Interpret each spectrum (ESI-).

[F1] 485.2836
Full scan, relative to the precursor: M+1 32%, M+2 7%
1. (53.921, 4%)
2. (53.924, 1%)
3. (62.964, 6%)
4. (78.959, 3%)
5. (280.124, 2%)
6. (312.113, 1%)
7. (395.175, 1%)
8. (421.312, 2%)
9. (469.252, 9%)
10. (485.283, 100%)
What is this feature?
Tentatively CC(C)(C)c1cc2c(c(C(C)(C)C)c1)OP(=O)(O)Oc1c(cc(C(C)(C)C)cc1C(C)(C)C)C2 (C29H43O4P, [M-H]-). Class: Organic phosphoric acids and derivatives. Confidence 0.65. Retention time: 14.7 min. Energy setting: 40.
Chance of each structure for C29H43O4P [M-H]-: CC(C)(C)c1cc2c(c(C(C)(C)C)c1)OP(=O)(O)Oc1c(cc(C(C)(C)C)cc1C(C)(C)C)C2 (0.65) | something else (0.35)
Peak formulas, by exact mass: 78.959 O3P- | 280.124 C15H21O3P-• | 469.252 C28H38O4P- loss of CH4 | 485.283 precursor

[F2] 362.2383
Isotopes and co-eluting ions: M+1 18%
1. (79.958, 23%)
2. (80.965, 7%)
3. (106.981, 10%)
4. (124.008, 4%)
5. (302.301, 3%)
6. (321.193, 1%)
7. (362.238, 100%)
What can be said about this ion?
[M-H]- of C18H37NO4S; probably Tau-C16:0, CCCCCCCCCCCCCCCC(=O)NCCS(=O)(=O)O or a near isomer. Class: Fatty Acyls. Confidence 0.81. Retention time: 14.6 min. Energy setting: 40.
Chance of each structure for C18H37NO4S [M-H]-: Tau-C16:0, CCCCCCCCCCCCCCCC(=O)NCCS(=O)(=O)O (0.81) | something else (0.19)
Peak formulas, by exact mass: 80.965 HO3S- | 106.981 C2H3O3S- | 124.008 C2H6NO3S- | 362.238 precursor

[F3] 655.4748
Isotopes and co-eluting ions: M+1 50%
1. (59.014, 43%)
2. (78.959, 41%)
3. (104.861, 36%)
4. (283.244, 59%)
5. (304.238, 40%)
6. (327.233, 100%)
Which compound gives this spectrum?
The ion is C44H63O4-. Retention time: 14.7 min. Energy setting: 40.

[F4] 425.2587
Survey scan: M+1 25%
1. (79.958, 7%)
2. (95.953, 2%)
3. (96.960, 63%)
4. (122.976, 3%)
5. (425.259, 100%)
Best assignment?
[M-H]- of C20H42O7S; a weak lead is 2-[2-(2-tetradecoxyethoxy)ethoxy]ethyl hydrogen sulfate, CCCCCCCCCCCCCCOCCOCCOCCOS(=O)(=O)O or something close to it. Confidence 0.51. Retention time: 14.7 min. Energy setting: 40.
Chance of each structure for C20H42O7S [M-H]-: 2-[2-(2-tetradecoxyethoxy)ethoxy]ethyl hydrogen sulfate, CCCCCCCCCCCCCCOCCOCCOCCOS(=O)(=O)O (0.51) | something else (0.49)
Peak formulas, by exact mass: 96.960 HO4S- | 122.976 C2H3O4S- | 425.259 precursor

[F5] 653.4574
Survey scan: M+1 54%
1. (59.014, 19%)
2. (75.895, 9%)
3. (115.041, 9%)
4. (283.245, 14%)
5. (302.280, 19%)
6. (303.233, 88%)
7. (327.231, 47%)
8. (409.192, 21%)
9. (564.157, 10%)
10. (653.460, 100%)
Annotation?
Best ion formula, uncertain: C42H62NaO4-. This ion alone may not settle the call. Confidence 0.69. Retention time: 14.7 min. Energy setting: 40.
Peak formulas, by exact mass: 59.014 C2H3O2- | 115.041 C5H7O3- | 303.233 C20H31O2- | 327.231 C20H32NaO2- | 653.460 precursor

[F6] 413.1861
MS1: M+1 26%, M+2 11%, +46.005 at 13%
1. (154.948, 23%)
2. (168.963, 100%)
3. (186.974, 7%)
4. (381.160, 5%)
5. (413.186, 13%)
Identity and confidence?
Formula candidates: C17H33O9S- (52% of fragment height). Retention time: 14.6 min. Energy setting: 40.

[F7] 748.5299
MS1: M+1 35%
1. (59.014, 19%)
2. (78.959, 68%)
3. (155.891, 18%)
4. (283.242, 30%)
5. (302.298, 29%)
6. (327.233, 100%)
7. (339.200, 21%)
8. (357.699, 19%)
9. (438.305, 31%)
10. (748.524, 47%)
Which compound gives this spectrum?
Tentatively the lipid PE O-38:6 (C43H76NO7P, [M-H]-). Confidence 0.52. Retention time: 14.6 min. Energy setting: 40.
Peak formulas, by exact mass: 59.014 C2H3O2- | 78.959 O3P- | 302.298 C22H38-• | 327.233 C22H31O2- | 339.200 C25H25N-• | 748.524 precursor

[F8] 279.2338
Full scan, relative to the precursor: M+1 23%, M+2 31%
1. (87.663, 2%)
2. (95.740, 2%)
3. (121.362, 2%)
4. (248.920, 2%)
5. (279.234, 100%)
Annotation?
Best ion formula, uncertain: C18H31O2-. This scan alone may not settle the call. Retention time: 14.6 min. Energy setting: 40.

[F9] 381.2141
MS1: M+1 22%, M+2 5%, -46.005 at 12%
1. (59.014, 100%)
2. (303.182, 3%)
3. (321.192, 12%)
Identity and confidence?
Best ion formula, uncertain: C17H33O9-. This scan alone may not settle the call. Confidence 0.76. Retention time: 14.6 min. Energy setting: 40.
Peak formulas, by exact mass: 59.014 C2H3O2- | 321.192 C15H29O7- loss of C2H4O2

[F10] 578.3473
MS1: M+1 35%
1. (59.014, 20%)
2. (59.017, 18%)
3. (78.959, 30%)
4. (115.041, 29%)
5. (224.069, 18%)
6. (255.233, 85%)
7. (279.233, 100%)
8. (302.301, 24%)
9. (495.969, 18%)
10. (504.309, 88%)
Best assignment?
Probably LPC 18:2, C26H50NO7P, as [M+CH3COO]-. Confidence 0.80. Retention time: 14.6 min. Energy setting: 40.
Peak formulas, by exact mass: 59.014 C2H3O2- | 78.959 O3P- | 115.041 C5H7O3- | 224.069 C7H15NO5P- | 255.233 C16H31O2- | 279.233 C18H31O2-

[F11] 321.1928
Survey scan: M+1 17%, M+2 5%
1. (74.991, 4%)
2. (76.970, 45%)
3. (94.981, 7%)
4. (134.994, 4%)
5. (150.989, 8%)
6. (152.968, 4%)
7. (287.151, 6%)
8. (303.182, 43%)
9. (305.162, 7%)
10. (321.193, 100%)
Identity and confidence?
Best ion formula, uncertain: C15H29O7-. This ion alone may not settle the call. Confidence 0.75. Retention time: 14.6 min. Energy setting: 40.
Peak formulas, by exact mass: 134.994 C3H3O6- | 150.989 C3H3O7- | 287.151 C14H23O6- loss of CH6O | 303.182 C15H27O6- loss of H2O | 305.162 C14H25O7- loss of CH4 | 321.193 precursor

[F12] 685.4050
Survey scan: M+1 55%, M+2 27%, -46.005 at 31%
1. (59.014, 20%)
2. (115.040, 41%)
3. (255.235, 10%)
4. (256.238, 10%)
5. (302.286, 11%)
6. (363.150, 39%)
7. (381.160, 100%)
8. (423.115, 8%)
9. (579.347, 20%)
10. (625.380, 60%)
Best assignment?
No confident match or formula. Retention time: 14.8 min. Energy setting: 40.

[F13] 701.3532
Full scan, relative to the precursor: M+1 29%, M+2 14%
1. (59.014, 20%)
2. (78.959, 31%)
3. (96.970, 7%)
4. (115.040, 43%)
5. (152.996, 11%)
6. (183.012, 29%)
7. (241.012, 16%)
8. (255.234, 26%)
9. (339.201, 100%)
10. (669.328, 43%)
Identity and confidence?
Mass differences fit CH4O to 669.328. Retention time: 14.6 min. Energy setting: 40.

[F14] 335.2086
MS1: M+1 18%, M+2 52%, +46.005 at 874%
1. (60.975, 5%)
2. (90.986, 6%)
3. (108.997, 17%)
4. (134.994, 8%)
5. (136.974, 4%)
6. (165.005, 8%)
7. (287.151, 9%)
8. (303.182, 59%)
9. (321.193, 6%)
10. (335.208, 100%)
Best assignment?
Best ion formula, uncertain: C16H31O7-. This ion alone may not settle the call. Confidence 0.76. Retention time: 14.6 min. Energy setting: 40.
Peak formulas, by exact mass: 134.994 C3H3O6- | 136.974 C2HO7- | 165.005 C4H5O7- | 287.151 C14H23O6- loss of C2H8O | 303.182 C15H27O6- loss of CH4O | 321.193 C15H29O7- loss of CH2 | 335.208 precursor

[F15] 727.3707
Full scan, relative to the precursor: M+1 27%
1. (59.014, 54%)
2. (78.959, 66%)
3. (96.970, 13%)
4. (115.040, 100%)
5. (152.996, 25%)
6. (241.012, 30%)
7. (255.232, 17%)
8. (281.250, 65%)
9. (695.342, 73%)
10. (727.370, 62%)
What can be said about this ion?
No annotation. Retention time: 14.7 min. Energy setting: 40.

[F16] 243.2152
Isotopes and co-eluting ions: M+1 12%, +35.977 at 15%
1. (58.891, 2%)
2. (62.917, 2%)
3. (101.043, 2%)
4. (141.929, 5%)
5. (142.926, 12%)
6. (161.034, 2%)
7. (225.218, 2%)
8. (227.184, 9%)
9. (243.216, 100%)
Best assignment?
Best ion formula, uncertain: C15H29O2-. The selected precursor is its M+2 isotope peak. Retention time: 14.8 min. Energy setting: 40.

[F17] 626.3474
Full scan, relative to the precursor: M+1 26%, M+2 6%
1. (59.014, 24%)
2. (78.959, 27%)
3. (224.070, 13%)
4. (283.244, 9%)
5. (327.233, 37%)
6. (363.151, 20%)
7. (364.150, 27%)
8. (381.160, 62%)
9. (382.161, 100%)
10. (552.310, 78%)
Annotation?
Best ion formula, uncertain: C32H53NO9P-. Retention time: 14.6 min. Energy setting: 40.

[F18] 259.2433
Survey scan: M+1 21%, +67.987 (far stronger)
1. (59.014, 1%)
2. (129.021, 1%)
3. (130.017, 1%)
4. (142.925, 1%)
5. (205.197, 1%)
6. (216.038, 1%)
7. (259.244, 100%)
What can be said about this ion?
The ion is C19H31-. May be an in-source fragment. Retention time: 14.7 min. Energy setting: 40.

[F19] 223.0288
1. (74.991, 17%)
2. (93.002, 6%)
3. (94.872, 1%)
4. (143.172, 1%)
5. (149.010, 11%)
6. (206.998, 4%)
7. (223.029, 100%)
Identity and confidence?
Formula candidates: C7H11O6S- (71% of fragment height). The first would be C7H12O6S as [M-H]-. Under C7H11O6S-: fragment formulas: 206.998 C6H7O6S-, 149.010 C4H5O6-, 93.002 C2H5O2S-, 74.991 C2H3OS-. Retention time: 14.6 min. Energy setting: 40.

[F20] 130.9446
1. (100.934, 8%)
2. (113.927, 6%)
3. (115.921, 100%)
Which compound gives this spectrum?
Reads as inorganic or metal-containing ion. Confidence 0.80. Retention time: 14.6 min. Energy setting: 40.

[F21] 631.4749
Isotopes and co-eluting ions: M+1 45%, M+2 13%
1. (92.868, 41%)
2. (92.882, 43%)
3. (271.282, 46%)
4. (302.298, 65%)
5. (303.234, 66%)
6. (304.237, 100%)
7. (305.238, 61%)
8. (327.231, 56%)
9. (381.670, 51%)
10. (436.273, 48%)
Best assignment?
Best ion formula, uncertain: C42H63O4-. Some main peaks are unassigned, so the spectrum may be mixed. Retention time: 14.7 min. Energy setting: 40.

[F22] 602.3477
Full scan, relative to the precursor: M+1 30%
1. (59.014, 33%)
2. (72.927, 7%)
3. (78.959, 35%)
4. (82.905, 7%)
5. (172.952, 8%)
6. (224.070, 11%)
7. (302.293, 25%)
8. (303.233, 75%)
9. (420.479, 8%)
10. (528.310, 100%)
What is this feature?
Probably LPC 20:4, C28H50NO7P, as [M+CH3COO]-. Confidence 0.76. Retention time: 14.6 min. Energy setting: 40.
Peak formulas, by exact mass: 59.014 C2H3O2- | 78.959 O3P- | 224.070 C7H15NO5P- | 303.233 C20H31O2- | 528.310 C27H47NO7P- loss of C3H6O2

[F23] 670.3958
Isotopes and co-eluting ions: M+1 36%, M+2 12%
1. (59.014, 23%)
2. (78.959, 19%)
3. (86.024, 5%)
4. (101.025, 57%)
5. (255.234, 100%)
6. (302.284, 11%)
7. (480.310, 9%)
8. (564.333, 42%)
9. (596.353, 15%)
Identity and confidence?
Best ion formula, uncertain: C31H61NO12P-. This ion alone may not settle the call. Confidence 0.60. Retention time: 14.6 min. Energy setting: 40.
Peak formulas, by exact mass: 59.014 C2H3O2- | 78.959 O3P- | 86.024 C3H4NO2- | 101.025 C4H5O3- | 255.234 C16H31O2- | 480.310 C23H47NO7P- | 564.333 C27H51NO9P-

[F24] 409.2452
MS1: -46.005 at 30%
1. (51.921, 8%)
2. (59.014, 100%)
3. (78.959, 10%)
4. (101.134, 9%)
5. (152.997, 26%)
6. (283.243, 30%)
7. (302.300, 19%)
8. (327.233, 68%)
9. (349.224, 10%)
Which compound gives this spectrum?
Best ion formula, uncertain: C19H37O9-. This scan alone may not settle the call. Some main peaks are unassigned, so the spectrum may be mixed. Retention time: 14.6 min. Energy setting: 40.

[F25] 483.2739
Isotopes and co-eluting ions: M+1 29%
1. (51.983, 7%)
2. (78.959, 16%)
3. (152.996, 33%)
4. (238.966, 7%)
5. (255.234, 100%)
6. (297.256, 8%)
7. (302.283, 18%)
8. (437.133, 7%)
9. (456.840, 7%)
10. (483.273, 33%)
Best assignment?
Probably LPG 16:0, C22H45O9P, as [M-H]-. Confidence 0.77. Retention time: 14.6 min. Energy setting: 40.
Peak formulas, by exact mass: 78.959 O3P- | 152.996 C3H6O5P- | 255.234 C16H31O2- | 483.273 precursor

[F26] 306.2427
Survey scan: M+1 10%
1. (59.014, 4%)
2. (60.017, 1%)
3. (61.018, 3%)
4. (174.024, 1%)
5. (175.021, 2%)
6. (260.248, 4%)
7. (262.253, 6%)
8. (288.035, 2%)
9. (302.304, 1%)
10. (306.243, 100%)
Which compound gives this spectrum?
Mass differences fit CO2 to 262.253. Retention time: 14.7 min. Energy setting: 40.

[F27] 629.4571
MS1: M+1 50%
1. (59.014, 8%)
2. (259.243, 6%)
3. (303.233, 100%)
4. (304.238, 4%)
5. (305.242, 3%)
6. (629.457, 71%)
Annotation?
Best ion formula, uncertain: C40H62NaO4-. This ion alone may not settle the call. Confidence 0.78. Retention time: 14.7 min. Energy setting: 40.
Peak formulas, by exact mass: 59.014 C2H3O2- | 259.243 C19H31- | 303.233 C20H31O2- | 629.457 precursor

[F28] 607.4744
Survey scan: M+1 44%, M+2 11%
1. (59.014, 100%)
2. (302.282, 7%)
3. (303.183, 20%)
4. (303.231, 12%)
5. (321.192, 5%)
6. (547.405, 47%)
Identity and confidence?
Best ion formula, uncertain: C40H63O4-. Confidence 0.79. Retention time: 14.7 min. Energy setting: 40.
Chance of each structure for C20H32O2 [2M-H]-: 2-Ketoepimanool, C=CC(C)(O)CCC1C(=C)CCC2C(C)(C)CC(=O)CC12C (0.09) | CC1=CCCC(C)(O)C2C=C(C(C)C)CC(O2)C(C)=CCC1 (0.07) | C=C1COC2CC1CCC(C)=CCCC(C)=CCCC2(C)O (0.04) | something else (0.80)
Peak formulas, by exact mass: 59.014 C2H3O2-

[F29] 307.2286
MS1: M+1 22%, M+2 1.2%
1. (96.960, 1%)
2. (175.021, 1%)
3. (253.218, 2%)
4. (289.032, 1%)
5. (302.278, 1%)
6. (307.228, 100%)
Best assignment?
Best ion formula, uncertain: C19H31O3-. This ion alone may not settle the call. Retention time: 14.6 min. Energy setting: 40.

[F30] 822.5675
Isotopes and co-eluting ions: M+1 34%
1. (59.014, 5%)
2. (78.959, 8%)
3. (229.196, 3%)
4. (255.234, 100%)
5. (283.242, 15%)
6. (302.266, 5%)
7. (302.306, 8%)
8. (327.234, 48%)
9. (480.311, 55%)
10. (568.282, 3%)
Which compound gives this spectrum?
Best ion formula, uncertain: C46H81NO9P-. Retention time: 14.7 min. Energy setting: 40.
Peak formulas, by exact mass: 59.014 C2H3O2- | 78.959 O3P- | 255.234 C16H31O2- | 327.234 C22H31O2- | 480.311 C23H47NO7P-

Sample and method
Species: Mus musculus
Mass spectrometer: Thermo Q Exactive HF hybrid Orbitrap
Preparation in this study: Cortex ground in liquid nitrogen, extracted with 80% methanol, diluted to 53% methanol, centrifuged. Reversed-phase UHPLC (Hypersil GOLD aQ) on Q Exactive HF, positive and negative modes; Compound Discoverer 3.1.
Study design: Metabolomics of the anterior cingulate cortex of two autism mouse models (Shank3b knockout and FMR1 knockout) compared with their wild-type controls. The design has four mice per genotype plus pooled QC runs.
Strain: FVB129 (wild-type control for FMR1)
Material: anterior cingulate cortex
Genotype: wild type
This injection: chromatography: Reversed phase; Thermo Hypersil GOLD aQ (100 x 2.1mm,1.9um)
Study: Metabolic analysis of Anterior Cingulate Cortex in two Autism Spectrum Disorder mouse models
